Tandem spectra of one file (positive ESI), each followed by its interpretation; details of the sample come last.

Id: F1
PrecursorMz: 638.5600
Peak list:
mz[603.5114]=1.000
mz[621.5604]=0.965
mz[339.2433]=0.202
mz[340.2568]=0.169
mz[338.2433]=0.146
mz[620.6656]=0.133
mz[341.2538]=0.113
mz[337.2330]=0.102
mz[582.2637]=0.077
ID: Ion formula probably C39H74NO5+. The selected precursor is its M+2 isotope peak. Eluted at 22.3 min.

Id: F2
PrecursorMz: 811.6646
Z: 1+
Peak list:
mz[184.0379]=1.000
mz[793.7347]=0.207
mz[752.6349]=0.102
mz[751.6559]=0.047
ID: Probably SM 42:3;O2, C47H91N2O6P, as [M+H]+. A better scan would help confirm this. (p = 0.86). Eluted at 22.4 min.
Annotated peaks: 184.0379 = C11H6NO2+

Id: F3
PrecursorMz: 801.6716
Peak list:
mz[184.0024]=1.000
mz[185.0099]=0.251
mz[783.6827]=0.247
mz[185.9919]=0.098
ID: Ion formula probably C46H92N2O6P+. The selected precursor is its M+2 isotope peak. Eluted at 22.4 min.

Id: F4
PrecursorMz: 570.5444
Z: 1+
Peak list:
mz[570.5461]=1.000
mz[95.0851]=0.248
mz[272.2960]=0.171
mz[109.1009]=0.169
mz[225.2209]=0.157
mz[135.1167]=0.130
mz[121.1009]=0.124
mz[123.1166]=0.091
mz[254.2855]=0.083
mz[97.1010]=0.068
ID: Small ions: 135.1167 C10H15+, 123.1166 C9H15+, 121.1009 C9H13+, 109.1009 C8H13+, 97.1010 C7H13+, 95.0851 C7H11+. Formula: undetermined. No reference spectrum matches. Eluted at 22.5 min.

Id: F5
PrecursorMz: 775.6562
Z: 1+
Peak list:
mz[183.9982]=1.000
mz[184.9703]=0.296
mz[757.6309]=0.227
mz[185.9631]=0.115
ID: Ion formula probably C44H90N2O6P+. The selected precursor is its M+2 isotope peak. Eluted at 22.5 min.

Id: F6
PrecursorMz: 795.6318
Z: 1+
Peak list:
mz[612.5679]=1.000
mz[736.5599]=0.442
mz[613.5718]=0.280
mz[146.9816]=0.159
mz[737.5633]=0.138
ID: Ion C44H89N2NaO6P+, likely [M+Na]+ of C44H89N2O6P; structure open. Class: Sphingolipids. (p = 0.78). Eluted at 22.5 min.
Annotated peaks: 146.9816 = C2H5NaO4P+ | 736.5599 = C41H80NNaO6P+

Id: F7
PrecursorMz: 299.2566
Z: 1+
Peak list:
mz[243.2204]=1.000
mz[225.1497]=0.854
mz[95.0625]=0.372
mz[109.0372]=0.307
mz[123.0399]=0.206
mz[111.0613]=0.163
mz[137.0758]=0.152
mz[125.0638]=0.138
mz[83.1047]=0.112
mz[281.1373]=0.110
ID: Composition C18H35O3+; not identified further. A better scan would help confirm this. Some main peaks are unassigned, so the spectrum may be mixed. Eluted at 22.5 min.

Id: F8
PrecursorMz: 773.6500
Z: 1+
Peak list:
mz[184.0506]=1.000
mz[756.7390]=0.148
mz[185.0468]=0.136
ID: A weak lead: PE-Cer 42:1;O2, C44H89N2O6P, [M+H]+. A better scan would help confirm this. (p = 0.65). Eluted at 22.5 min.
Annotated peaks: 184.0506 = C12H8O2+•

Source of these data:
Acquired on: LTQ Velos ETD
Method: LC-MS/MS lipidomics positive mode
Run type: pooled QC
Dataset: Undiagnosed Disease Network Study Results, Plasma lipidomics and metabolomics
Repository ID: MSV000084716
